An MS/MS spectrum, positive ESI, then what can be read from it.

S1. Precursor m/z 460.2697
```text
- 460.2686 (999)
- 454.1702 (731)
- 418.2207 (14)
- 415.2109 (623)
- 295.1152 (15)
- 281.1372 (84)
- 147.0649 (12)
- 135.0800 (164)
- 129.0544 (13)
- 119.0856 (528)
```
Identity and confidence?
Losses from the precursor: C2H7N to 415.2109. Low-mass fragments fit 119.0856 C9H11+. No formula scored well. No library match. Retention time: 37 s.

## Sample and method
Sample origin: Homo sapiens
Material: plasma
Title: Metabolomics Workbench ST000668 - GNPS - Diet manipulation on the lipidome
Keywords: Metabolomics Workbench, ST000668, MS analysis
